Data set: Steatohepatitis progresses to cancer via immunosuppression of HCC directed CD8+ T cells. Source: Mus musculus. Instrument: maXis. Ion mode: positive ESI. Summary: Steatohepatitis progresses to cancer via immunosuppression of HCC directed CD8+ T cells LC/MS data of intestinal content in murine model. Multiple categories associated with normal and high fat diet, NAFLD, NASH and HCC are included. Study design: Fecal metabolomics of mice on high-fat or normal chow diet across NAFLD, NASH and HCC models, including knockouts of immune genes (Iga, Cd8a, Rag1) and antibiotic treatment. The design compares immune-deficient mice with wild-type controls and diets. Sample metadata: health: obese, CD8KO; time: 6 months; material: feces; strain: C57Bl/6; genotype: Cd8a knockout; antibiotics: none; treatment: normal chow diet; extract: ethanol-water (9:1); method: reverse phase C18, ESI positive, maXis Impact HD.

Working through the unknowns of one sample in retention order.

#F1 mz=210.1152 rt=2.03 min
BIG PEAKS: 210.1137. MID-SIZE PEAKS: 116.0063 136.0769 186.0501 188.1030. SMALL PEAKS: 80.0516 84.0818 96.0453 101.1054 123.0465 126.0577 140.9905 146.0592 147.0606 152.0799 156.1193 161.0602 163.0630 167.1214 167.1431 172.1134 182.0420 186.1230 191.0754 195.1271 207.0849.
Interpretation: Ion formula probably C8H20NO3S+. Another ion of the same compound would help confirm this.

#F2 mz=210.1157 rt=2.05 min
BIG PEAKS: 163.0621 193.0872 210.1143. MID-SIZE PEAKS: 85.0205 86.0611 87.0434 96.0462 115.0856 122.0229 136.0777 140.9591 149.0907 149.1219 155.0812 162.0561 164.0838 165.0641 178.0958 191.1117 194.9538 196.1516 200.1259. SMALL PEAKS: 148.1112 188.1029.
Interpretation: Ion formula probably C8H20NO3S+. Another ion of the same compound would help confirm this.

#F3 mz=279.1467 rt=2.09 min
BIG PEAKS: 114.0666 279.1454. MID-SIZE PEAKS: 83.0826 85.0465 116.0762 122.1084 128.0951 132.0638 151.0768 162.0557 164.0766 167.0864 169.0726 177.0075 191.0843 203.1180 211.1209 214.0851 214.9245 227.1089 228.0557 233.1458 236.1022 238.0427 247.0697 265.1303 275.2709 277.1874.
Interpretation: Ion formula probably C13H19N4O3+. This scan alone may not settle the call.

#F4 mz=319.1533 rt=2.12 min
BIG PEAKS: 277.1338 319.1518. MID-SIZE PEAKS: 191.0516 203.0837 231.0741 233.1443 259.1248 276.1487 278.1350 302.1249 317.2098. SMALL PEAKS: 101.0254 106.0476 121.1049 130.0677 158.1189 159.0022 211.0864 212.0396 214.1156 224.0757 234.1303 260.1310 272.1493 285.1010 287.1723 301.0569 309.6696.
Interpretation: Ion formula probably C14H19N6O3+. This scan alone may not settle the call.

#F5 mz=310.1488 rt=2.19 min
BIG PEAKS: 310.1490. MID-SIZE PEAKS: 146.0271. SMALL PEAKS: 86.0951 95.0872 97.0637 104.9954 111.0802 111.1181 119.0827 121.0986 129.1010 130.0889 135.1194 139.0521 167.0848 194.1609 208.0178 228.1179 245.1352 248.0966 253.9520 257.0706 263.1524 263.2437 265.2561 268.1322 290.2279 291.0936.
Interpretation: Fragments with one fitting formula: 111.1181 C8H15+, 95.0872 C7H11+, 86.0951 C5H12N+.

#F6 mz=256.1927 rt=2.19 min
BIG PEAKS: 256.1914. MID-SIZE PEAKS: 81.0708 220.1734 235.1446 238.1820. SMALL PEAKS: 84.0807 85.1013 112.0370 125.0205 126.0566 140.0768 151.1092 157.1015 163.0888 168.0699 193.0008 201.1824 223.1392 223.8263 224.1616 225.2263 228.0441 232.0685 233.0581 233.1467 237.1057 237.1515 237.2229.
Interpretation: Ion formula probably C14H26NO3+. This scan alone may not settle the call.

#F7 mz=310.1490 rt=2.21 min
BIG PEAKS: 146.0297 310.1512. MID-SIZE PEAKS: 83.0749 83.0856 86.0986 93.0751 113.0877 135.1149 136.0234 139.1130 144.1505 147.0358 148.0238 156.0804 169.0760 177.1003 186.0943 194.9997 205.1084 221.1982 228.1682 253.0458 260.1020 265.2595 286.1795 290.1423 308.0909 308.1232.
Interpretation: Neutral losses: HF to 290.1423. Fragments with one fitting formula: 144.1505 C7H18N3+, 83.0856 C6H11+.

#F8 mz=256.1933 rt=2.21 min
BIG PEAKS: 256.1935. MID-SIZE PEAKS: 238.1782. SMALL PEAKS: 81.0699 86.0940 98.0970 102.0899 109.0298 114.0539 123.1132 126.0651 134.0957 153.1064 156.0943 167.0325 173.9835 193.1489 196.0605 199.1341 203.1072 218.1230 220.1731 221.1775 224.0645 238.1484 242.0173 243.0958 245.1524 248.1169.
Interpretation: Ion formula probably C14H26NO3+. This scan alone may not settle the call.

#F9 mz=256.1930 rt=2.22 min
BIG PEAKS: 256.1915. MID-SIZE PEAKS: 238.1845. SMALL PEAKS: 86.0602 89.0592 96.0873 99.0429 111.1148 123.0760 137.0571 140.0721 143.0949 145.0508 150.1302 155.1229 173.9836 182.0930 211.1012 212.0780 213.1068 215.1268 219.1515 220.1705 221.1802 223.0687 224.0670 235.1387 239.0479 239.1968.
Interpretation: Ion formula probably C14H26NO3+. This scan alone may not settle the call.

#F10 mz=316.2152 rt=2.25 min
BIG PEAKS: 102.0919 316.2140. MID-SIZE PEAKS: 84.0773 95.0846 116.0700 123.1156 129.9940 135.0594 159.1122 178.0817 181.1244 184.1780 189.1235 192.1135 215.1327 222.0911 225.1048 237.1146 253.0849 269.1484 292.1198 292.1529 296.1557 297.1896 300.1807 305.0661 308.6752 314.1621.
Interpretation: Ion formula probably C16H30NO5+. This scan alone may not settle the call.

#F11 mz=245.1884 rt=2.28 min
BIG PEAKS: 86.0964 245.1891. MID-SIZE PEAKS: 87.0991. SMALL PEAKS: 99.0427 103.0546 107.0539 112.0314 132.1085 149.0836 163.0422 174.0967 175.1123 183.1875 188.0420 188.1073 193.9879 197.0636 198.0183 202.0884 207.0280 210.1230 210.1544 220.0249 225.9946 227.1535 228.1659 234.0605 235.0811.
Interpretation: Ranked ion formulas (unconfirmed): C12H25N2O3+, score 0.22. Fragments with one fitting formula: 86.0964 C5H12N+. Commonly read as 86.0964 (leucine or isoleucine immonium), though other structures fit.

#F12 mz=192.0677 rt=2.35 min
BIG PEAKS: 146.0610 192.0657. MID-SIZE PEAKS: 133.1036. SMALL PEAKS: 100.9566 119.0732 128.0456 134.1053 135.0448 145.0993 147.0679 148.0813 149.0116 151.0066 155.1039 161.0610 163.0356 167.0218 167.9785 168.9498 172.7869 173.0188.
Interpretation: Likely formula C10H9NO3 ([M+H]+, ion C10H10NO3+). This scan alone may not settle the call.
Chance of each structure for C10H9NO3 [M+H]+: (2-oxo-2,3-dihydro-1H-indol-3-yl)acetic acid, O=C(O)CC1C(O)=Nc2ccccc21 (20%); 3-oxo-2,4-dihydro-1H-quinoline-2-carboxylic acid, O=C(O)C1Nc2ccccc2CC1=O (6%); 2-oxo-1,2,3,4-tetrahydroquinoline-4-carboxylic acid, O=C(O)C1CC(O)=Nc2ccccc21 (3%); 5-hydroxyindole-3-acetic acid, O=C(O)Cc1c[nH]c2ccc(O)cc12 (3%); other (68%)
Annotated peaks: m/z 192.0657 precursor; m/z 146.0610 C9H8NO+ (loss of CH2O2); m/z 135.0448 C8H7O2+ (loss of C2H3NO)

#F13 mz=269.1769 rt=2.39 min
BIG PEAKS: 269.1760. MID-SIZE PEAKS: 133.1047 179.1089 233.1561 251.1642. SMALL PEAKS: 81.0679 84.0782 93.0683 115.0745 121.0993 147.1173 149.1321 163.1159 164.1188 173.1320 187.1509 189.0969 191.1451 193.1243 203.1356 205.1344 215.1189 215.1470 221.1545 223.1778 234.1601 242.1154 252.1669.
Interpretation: Ion formula probably C15H25O4+.

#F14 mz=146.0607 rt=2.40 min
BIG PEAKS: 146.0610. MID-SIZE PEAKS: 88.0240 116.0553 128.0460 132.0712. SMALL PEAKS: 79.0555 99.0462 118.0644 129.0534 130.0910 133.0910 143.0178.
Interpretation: Ion formula probably C9H8NO+.

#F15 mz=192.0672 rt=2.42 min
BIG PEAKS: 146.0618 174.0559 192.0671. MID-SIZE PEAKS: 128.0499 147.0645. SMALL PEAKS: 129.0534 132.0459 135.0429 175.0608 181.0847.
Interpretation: Composition C10H10NO3+; not identified further. This scan alone may not settle the call.

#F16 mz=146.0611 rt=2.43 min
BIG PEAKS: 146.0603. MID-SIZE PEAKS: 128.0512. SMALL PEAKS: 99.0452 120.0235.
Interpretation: Composition C9H8NO+; not identified further. This scan alone may not settle the call.

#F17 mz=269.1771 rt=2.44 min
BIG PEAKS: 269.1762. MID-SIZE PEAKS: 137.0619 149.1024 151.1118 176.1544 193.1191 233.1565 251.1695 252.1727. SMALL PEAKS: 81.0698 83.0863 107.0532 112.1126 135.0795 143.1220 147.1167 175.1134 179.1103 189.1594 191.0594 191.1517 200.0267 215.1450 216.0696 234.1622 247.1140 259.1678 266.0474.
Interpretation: Composition C15H25O4+; not identified further. This scan alone may not settle the call.

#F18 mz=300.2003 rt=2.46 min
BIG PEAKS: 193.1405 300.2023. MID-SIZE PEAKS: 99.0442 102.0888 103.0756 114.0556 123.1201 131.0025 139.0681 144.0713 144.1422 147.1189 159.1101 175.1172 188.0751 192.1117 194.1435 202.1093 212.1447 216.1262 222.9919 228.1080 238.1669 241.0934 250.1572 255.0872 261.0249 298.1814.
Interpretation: Fragments with one fitting formula: 114.0556 C5H8NO2+.

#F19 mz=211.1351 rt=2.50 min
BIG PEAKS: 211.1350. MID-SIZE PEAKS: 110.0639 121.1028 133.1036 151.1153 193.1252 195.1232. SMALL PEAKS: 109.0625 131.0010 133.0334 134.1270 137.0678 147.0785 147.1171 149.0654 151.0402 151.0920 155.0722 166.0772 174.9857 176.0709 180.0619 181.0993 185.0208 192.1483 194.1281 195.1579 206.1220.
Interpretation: Ion formula probably C12H19O3+. This scan alone may not settle the call.
